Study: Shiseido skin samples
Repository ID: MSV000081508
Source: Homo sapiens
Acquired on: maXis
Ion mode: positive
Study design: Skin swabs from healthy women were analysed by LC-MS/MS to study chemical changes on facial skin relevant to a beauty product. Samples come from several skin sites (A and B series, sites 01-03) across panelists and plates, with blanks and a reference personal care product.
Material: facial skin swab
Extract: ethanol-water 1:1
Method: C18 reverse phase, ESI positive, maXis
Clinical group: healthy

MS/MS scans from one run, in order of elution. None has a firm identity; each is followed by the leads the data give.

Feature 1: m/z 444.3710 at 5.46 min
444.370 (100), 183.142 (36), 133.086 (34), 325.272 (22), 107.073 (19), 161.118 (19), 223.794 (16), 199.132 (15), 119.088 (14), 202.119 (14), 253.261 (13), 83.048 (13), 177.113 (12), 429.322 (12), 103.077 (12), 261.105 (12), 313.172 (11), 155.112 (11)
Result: Small ions: 103.077 C5H11O2+.

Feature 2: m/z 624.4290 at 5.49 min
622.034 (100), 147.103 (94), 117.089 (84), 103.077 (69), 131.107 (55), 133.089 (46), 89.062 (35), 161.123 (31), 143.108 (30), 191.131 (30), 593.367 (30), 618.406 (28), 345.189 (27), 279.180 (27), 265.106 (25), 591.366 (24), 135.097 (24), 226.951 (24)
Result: Small ions: 103.077 C5H11O2+.

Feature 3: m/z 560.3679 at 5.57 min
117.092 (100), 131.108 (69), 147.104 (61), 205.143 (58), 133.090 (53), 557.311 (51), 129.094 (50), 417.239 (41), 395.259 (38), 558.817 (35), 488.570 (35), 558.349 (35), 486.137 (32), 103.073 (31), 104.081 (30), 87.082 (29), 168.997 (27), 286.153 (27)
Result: Small ions: 131.108 C7H15O2+, 104.081 C3H10N3O+, 87.082 C5H11O+.

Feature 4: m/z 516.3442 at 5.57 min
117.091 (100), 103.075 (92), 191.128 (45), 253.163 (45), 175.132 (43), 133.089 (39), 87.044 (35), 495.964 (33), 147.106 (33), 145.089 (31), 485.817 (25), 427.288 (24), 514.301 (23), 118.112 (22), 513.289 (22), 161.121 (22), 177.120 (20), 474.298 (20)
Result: Precursor loses C3H6 to 474.298. Small ions: 87.044 C4H7O2+.

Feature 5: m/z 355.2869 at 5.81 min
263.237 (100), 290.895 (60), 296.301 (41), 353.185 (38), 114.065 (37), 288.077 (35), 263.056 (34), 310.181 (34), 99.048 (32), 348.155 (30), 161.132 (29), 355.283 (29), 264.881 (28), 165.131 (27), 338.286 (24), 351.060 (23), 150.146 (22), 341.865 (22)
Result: Best ion formula, uncertain: C21H39O4+. This scan alone may not settle the call. Much of the strong signal is not assigned to this ion.

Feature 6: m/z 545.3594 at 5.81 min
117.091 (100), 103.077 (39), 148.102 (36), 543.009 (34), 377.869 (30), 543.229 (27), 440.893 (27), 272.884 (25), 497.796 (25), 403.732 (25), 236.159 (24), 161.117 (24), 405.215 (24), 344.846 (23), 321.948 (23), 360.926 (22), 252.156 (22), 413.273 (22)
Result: Small ions: 103.077 C5H11O2+.

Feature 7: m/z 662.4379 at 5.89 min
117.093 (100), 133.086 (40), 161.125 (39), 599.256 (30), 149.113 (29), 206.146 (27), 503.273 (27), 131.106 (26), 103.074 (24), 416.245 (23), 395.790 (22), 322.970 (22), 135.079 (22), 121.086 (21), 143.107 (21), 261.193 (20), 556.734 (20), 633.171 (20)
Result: Small ions: 121.086 C5H13O3+, 117.093 C6H13O2+.

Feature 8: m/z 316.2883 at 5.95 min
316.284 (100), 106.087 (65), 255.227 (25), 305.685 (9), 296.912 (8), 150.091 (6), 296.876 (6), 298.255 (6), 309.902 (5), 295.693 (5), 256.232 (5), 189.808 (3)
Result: Best ion formula, uncertain: C18H38NO3+. This scan alone may not settle the call.
Peaks: 106.087: C4H12NO2+ | 316.284: C18H38NO3+ precursor
Possible structures for C18H37NO3 [M+H]+ (probability): N,N-bis(2-hydroxyethyl)tetradecanamide, CCCCCCCCCCCCCC(=O)N(CCO)CCO: 22% | not listed: 78%

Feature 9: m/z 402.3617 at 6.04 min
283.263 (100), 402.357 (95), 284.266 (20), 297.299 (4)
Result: Tentatively 2-hexadecanoyloxyethyl-bis(2-hydroxyethyl)-methylazanium, CCCCCCCCCCCCCCCC(=O)OCC[N+](C)(CCO)CCO or a related isomer (C23H48NO4, [M]+). This scan alone may not settle the call.
Peaks: 283.263: C18H35O2+ | 402.357: C23H48NO4+ precursor
Possible structures (probability): 2-hexadecanoyloxyethyl-bis(2-hydroxyethyl)-methylazanium, CCCCCCCCCCCCCCCC(=O)OCC[N+](C)(CCO)CCO as [M]+: 62% | 2-[2-[2-(methylamino)ethoxy]ethoxy]ethyl hexadecanoate, CCCCCCCCCCCCCCCC(=O)OCCOCCOCCNC as [M+H]+: 3% | not listed: 35%

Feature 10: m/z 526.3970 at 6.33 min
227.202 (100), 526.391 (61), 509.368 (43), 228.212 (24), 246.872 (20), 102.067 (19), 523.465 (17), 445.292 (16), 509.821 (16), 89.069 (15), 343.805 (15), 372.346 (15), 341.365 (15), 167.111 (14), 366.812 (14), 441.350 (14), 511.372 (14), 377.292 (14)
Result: Best ion formula, uncertain: C26H56NO9+. Another ion of the same compound would help confirm this.

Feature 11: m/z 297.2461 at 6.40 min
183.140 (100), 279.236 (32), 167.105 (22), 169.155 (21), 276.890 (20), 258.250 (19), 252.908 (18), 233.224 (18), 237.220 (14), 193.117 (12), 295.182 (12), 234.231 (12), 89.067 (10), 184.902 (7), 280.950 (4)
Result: Best ion formula, uncertain: C18H33O3+. This scan alone may not settle the call.

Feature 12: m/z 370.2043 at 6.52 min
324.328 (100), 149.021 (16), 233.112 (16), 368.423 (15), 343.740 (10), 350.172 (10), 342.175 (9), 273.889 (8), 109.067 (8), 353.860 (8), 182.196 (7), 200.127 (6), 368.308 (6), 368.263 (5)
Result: Best ion formula, uncertain: C22H28NO4+. This scan alone may not settle the call. Much of the strong signal is not assigned to this ion.

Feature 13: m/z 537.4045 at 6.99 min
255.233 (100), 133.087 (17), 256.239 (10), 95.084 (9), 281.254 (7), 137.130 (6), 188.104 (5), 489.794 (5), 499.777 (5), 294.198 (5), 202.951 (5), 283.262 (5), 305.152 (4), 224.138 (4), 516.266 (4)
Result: Tentatively CCCCCCCCCCCCCC(=O)OCCOCCOCCOCCOCCOCCOCCO or a related isomer (C28H56O9, [M+H]+). This scan alone may not settle the call.
Peaks: 133.087: C6H13O3+ | 255.233: C16H31O2+ | 283.262: C18H35O2+
Possible structures for C28H56O9 [M+H]+ (probability): CCCCCCCCCCCCCC(=O)OCCOCCOCCOCCOCCOCCOCCO: 51% | not listed: 49%

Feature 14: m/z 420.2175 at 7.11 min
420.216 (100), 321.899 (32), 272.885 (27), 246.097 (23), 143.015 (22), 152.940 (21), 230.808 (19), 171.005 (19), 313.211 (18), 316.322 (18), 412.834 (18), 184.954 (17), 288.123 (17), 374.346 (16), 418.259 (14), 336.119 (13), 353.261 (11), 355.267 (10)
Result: Best ion formula, uncertain: C24H31NNaO4+. Another ion of the same compound would help confirm this. Much of the strong signal is not assigned to this ion.

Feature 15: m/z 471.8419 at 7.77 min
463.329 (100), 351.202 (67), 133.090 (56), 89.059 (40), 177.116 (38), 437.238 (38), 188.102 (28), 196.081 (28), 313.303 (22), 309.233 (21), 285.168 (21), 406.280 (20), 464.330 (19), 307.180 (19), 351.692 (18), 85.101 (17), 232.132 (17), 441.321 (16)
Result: Small ions: 89.059 C4H9O2+, 85.101 C6H13+. Possible markers: 89.059 (polyethylene glycol unit).

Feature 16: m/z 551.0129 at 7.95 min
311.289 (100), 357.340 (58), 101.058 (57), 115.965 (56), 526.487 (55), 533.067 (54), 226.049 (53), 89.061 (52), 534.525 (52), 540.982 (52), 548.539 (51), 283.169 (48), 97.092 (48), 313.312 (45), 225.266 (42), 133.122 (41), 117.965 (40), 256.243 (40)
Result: Small ions: 133.122 C7H17O2+, 89.061 C4H9O2+. Possible markers: 89.061 (polyethylene glycol unit).

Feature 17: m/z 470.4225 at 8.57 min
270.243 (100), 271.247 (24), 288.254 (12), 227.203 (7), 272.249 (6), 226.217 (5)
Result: Likely formula C28H55NO4 ([M+H]+, ion C28H56NO4+). Class: Fatty Acyls. This scan alone may not settle the call.
Peaks: 226.217: C14H28NO+ | 227.203: C14H27O2+ | 270.243: C16H32NO2+ | 288.254: C16H34NO3+
Possible structures for C28H55NO4 [M+H]+ (probability): 2-[dodecanoyl(2-hydroxyethyl)amino]ethyl dodecanoate, CCCCCCCCCCCC(=O)OCCN(CCO)C(=O)CCCCCCCCCCC: 38% | 2-(2-dodecanoyloxyethylamino)ethyl dodecanoate, CCCCCCCCCCCC(=O)OCCNCCOC(=O)CCCCCCCCCCC: 7% | not listed: 55%

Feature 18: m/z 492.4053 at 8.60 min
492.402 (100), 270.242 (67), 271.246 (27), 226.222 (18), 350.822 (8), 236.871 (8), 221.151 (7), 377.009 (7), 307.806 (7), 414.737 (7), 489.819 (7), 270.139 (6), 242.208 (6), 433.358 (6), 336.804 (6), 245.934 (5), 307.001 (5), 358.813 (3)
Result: The ion is C28H55NNaO4+. Another ion of the same compound would help confirm this.

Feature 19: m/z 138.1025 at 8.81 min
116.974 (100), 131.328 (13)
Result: Best ion formula, uncertain: C7H12N3+. This scan alone may not settle the call.

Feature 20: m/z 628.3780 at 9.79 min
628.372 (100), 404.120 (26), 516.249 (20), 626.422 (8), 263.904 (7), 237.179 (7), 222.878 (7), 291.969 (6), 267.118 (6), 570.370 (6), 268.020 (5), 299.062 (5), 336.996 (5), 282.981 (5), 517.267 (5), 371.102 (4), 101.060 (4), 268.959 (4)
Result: [M+H]+ of C38H49N3O5; best candidate, uncertain: Bemotrizinol, CCCCC(CC)COc1ccc(-c2nc(-c3ccc(OC)cc3)nc(-c3ccc(OCC(CC)CCCC)cc3O)n2)c(O)c1. Class: Phenol ethers.
Peaks: 101.060: C5H9O2+ | 237.179: C10H25N2O4+ | 267.118: C21H15+ | 371.102: C22H15N2O4+ | 404.120: C22H18N3O5+ | 516.249: C30H34N3O5+ | 517.267: C31H37N2O5+ | 570.370: C36H48N3O3+ (loss of C2H2O2) | 628.372: C38H50N3O5+ precursor
Possible structures for C38H49N3O5 [M+H]+ (probability): Bemotrizinol, CCCCC(CC)COc1ccc(-c2nc(-c3ccc(OC)cc3)nc(-c3ccc(OCC(CC)CCCC)cc3O)n2)c(O)c1: 56% | CCCCC(CC)COc1cc(O)cc(-c2nc(-c3ccc(OC)cc3)nc(-c3ccc(OCC(CC)CCCC)cc3O)n2)c1: 3% | not listed: 41%

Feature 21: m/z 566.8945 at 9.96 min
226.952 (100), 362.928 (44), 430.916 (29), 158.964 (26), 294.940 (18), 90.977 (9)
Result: Reads as inorganic or metal-containing ion.
